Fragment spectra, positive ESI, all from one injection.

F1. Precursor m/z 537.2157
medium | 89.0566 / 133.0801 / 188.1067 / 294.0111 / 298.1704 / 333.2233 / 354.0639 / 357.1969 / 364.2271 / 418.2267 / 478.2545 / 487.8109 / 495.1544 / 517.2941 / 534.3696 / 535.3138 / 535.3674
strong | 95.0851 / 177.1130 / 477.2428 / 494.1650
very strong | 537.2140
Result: Best ion formula, uncertain: C31H31FN2NaO4+. Another ion of the same compound would help confirm this. Retention time: 5.9 min.

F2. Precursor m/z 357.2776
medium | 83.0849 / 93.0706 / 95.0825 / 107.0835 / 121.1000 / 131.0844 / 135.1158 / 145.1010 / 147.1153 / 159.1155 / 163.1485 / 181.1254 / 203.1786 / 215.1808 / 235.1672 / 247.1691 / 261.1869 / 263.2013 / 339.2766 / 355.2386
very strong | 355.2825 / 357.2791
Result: Best ion formula, uncertain: C24H37O2+. Retention time: 6.8 min.

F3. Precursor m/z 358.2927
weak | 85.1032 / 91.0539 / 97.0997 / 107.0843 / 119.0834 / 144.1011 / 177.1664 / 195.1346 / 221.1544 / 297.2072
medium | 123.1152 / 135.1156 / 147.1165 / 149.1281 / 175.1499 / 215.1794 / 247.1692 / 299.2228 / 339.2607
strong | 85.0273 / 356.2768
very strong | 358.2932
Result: Best ion formula, uncertain: C20H40NO4+. A better scan would help confirm this. Retention time: 5.5 min.

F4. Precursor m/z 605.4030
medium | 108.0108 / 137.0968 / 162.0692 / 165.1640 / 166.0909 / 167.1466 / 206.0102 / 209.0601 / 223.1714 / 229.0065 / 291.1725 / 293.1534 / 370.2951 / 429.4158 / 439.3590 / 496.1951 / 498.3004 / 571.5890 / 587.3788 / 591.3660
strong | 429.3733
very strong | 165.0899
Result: Best ion formula, uncertain: C35H57O8+. (p = 0.85). Retention time: 5.6 min.
Annotated peaks: 137.0968 = C9H13O+; 165.0899 = C10H13O2+; 165.1640 = C12H21+; 209.0601 = C14H9O2+; 291.1725 = C21H23O+; 293.1534 = C20H21O2+; 429.3733 = C29H49O2+; 439.3590 = C30H47O2+

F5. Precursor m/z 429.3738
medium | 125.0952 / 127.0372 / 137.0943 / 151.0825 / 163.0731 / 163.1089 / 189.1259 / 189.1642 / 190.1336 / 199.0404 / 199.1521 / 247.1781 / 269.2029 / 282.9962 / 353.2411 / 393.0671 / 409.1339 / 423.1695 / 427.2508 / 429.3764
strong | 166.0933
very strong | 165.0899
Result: Best ion formula, uncertain: C29H49O2+. (p = 0.60). Retention time: 5.5 min.
Annotated peaks: 125.0952 = C8H13O+; 165.0899 = C10H13O2+; 189.1259 = C13H17O+; 189.1642 = C14H21+; 429.3764 = C29H49O2+ (precursor)

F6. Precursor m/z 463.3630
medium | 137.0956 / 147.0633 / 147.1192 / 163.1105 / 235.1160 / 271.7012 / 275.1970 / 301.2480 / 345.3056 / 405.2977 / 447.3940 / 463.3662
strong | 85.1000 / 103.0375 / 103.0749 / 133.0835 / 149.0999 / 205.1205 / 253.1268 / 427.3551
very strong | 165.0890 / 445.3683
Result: Fragments with one fitting formula: 85.1000 C6H13+. Formula: undetermined. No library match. Retention time: 7.6 min.

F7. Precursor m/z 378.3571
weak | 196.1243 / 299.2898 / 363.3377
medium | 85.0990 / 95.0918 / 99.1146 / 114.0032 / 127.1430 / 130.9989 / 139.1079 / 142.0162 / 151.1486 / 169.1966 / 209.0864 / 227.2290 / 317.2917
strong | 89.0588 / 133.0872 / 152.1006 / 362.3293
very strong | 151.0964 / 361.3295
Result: Tentatively 2-[2-(2-pentadecoxyethoxy)ethoxy]ethanol, CCCCCCCCCCCCCCCOCCOCCOCCO or a related isomer (C21H44O4, [M+NH4]+). A better scan would help confirm this. (p = 0.59). Retention time: 7.7 min.
Annotated peaks: 151.0964 = C6H15O4+; 151.1486 = C11H19+; 361.3295 = C21H45O4+
Structure candidates for C21H44O4 [M+NH4]+, most likely first: 2-[2-(2-pentadecoxyethoxy)ethoxy]ethanol, CCCCCCCCCCCCCCCOCCOCCOCCO 0.59; something else 0.41

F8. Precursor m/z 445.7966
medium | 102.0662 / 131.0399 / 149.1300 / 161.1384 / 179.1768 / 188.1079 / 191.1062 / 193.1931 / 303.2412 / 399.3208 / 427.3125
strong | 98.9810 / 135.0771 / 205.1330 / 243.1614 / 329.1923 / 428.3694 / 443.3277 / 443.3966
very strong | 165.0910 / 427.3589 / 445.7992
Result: Fragments with one fitting formula: 161.1384 C6H17N4O+. Formula: undetermined. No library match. Retention time: 7.5 min.

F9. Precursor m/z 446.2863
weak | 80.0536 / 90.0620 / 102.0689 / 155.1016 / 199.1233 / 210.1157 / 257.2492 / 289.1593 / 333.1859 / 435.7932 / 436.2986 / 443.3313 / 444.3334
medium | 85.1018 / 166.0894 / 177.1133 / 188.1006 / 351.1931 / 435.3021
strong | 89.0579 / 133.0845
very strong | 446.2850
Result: Fragments with one fitting formula: 85.1018 C6H13+. Formula: undetermined. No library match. Retention time: 6.5 min.

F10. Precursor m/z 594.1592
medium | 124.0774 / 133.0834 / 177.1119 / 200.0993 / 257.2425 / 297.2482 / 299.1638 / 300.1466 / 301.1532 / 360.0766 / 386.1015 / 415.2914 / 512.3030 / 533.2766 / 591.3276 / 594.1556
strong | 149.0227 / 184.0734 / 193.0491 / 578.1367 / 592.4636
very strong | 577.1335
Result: Neutral losses: NH3 to 577.1335. Formula: undetermined. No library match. Retention time: 6.1 min.

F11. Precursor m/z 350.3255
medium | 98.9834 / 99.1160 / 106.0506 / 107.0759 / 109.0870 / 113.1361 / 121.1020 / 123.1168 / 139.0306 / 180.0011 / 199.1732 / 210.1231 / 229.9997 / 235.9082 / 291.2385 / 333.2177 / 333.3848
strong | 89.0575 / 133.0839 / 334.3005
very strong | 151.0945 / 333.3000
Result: Best ion formula, uncertain: C19H44NO4+. A better scan would help confirm this. Much of the strong signal is not assigned to this ion. Retention time: 7.1 min.

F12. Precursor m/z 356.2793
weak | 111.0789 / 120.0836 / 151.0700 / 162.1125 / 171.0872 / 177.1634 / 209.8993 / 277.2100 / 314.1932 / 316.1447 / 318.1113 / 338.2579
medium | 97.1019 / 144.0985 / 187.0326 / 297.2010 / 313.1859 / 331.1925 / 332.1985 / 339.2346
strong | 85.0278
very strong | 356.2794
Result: Likely formula C20H37NO4 ([M+H]+, ion C20H38NO4+). Retention time: 5.2 min.

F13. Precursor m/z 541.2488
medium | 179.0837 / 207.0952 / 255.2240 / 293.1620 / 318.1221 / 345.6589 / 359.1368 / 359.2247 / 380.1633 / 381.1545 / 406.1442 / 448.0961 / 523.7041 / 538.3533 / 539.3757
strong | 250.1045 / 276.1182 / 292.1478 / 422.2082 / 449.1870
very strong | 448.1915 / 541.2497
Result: Likely formula C33H33FN2O4 ([M+H]+, ion C33H34FN2O4+). Class: Pyrroles. (p = 1.00). Retention time: 5.6 min.
Annotated peaks: 276.1182 = C19H15FN+; 292.1478 = C20H19FN+; 359.1368 = C22H19N2O3+; 422.2082 = C29H28NO2+; 541.2497 = C33H34FN2O4+ (precursor)
Structure candidates for C33H33FN2O4 [M+H]+, most likely first: atorvastatin lactone, CC(C)c1c(C(=O)Nc2ccccc2)c(-c2ccccc2)c(-c2ccc(F)cc2)n1CCC1CC(O)CC(=O)O1 0.30; CC(C)c1c(C(=O)Nc2ccccc2)c(-c2ccccc2)c(-c2ccc(F)cc2)n1CCC(O)CC=CC(=O)O 0.21; CCCc1c(C(=O)Nc2ccccc2)c(-c2ccccc2)c(-c2ccc(F)cc2)n1CCC1CC(O)CC(=O)O1 0.03; something else 0.46

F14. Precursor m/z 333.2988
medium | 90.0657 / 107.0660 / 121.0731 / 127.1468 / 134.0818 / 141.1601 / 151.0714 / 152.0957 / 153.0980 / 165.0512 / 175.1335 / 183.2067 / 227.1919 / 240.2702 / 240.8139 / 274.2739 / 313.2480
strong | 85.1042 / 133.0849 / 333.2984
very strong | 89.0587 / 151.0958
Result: Likely formula C19H40O4 ([M+H]+, ion C19H41O4+). A better scan would help confirm this. (p = 0.89). Retention time: 7.1 min.
Annotated peaks: 151.0958 = C6H15O4+; 175.1335 = C9H19O3+; 333.2984 = C19H41O4+ (precursor)
Structure candidates for C19H40O4 [M+H]+, most likely first: 2-[2-(2-tridecoxyethoxy)ethoxy]ethanol, CCCCCCCCCCCCCOCCOCCOCCO 0.31; 2-[2-[2-(2-pentyloctoxy)ethoxy]ethoxy]ethanol, CCCCCCC(CCCCC)COCCOCCOCCO 0.04; 2-[2-(2-tridecan-5-yloxyethoxy)ethoxy]ethanol, CCCCCCCCC(CCCC)OCCOCCOCCO 0.03; 1-[2-[2-(2-hexoxyethoxy)ethoxy]ethoxy]heptane, CCCCCCCOCCOCCOCCOCCCCCC 0.03; 2-[2-(2-tridecan-6-yloxyethoxy)ethoxy]ethanol, CCCCCCCC(CCCCC)OCCOCCOCCO 0.03; something else 0.56

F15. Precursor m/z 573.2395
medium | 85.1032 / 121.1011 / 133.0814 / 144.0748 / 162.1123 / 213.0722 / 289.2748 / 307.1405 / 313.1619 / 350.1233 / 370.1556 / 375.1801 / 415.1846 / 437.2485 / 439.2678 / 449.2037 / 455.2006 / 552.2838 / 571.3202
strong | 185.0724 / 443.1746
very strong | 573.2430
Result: Fragments with one fitting formula: 121.1011 C9H13+. Formula: undetermined. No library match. Retention time: 5.8 min.

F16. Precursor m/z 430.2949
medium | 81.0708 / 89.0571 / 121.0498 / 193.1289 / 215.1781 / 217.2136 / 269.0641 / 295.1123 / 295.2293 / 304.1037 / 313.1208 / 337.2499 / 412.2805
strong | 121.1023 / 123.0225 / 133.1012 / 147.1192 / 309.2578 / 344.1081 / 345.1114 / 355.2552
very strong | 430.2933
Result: Best ion formula, uncertain: C26H40NO4+. Retention time: 5.9 min.

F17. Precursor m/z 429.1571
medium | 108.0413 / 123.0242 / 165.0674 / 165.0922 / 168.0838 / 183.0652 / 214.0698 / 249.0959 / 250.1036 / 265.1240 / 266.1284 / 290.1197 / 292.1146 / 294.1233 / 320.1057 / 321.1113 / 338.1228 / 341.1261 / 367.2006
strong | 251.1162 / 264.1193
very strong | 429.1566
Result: Formula: undetermined. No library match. Retention time: 5.4 min.

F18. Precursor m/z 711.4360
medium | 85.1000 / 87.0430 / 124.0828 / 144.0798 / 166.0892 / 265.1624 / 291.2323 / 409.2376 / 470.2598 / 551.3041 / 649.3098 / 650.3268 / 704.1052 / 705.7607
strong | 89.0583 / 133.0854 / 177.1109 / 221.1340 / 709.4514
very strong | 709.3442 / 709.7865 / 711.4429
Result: Fragments with one fitting formula: 144.0798 C10H10N+, 87.0430 C4H7O2+, 85.1000 C6H13+. Formula: undetermined. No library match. Retention time: 6.2 min.

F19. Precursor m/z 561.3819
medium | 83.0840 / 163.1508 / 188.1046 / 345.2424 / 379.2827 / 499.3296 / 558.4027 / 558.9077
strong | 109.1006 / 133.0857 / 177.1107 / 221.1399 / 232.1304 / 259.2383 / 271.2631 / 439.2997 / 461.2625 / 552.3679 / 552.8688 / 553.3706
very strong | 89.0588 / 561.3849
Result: Fragments with one fitting formula: 109.1006 C8H13+, 89.0588 C4H9O2+. Often a marker: 89.0588 (polyethylene glycol unit); isomers are possible. Formula: undetermined. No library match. Retention time: 6.8 min.

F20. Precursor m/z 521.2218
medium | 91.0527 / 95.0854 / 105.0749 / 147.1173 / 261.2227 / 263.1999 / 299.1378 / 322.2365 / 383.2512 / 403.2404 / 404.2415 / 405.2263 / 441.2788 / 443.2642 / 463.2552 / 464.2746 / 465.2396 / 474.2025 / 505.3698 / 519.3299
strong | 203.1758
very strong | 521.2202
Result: Ion formula C31H31FN2NaO3+; adduct and structure open. Another ion of the same compound would help confirm this. Retention time: 6.0 min.

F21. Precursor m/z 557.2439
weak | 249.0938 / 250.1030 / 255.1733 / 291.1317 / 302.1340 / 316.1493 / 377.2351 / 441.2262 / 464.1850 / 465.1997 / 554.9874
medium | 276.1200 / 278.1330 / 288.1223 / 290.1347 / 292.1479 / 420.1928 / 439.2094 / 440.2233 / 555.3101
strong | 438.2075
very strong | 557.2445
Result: Likely formula C33H33FN2O5 ([M+H]+, ion C33H34FN2O5+). (p = 0.91). Retention time: 5.4 min.
Annotated peaks: 249.0938 = C17H12FN+•; 250.1030 = C17H13FN+; 278.1330 = C19H17FN+; 290.1347 = C20H17FN+; 291.1317 = C15H19N2O4+; 292.1479 = C20H19FN+; 302.1340 = C21H17FN+; 316.1493 = C22H19FN+; 441.2262 = C29H31NO3+•; 557.2445 = C33H34FN2O5+ (precursor)
Structure candidates, most likely first: CC(C)c1c(C(=O)Nc2ccccc2)c(-c2ccccc2)c(-c2ccc(F)cc2)n1CCC(O)CC(=O)CC(=O)O as [M+H]+ 0.30; para-Hydroxyatorvastatin, CC(C)c1c(C(=O)Nc2ccc(O)cc2)c(-c2ccccc2)c(-c2ccc(F)cc2)n1CCC(O)CC(O)CC(=O)O as [M+H-H2O]+ 0.04; O=C(O)CC(O)CC(O)CCn1c(-c2ccc(F)cc2)c(-c2ccccc2)c(C(=O)Nc2ccccc2)c1C1CC1 as [M+H]+ 0.04; something else 0.62

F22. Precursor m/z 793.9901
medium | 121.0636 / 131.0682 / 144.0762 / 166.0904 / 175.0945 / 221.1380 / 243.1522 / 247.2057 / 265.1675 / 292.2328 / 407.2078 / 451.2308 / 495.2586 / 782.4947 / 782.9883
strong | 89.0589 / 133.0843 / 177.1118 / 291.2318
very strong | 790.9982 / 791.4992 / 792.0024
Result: Fragments with one fitting formula: 89.0589 C4H9O2+. Often a marker: 89.0589 (polyethylene glycol unit); isomers are possible. Formula: undetermined. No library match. Retention time: 6.2 min.

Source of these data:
Organism or sample type: Homo sapiens
Mass spectrometer: maXis
Study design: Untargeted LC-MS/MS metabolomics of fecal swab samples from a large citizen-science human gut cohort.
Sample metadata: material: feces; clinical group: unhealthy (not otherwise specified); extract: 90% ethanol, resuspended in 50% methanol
Project: AmericanGut3K dataset
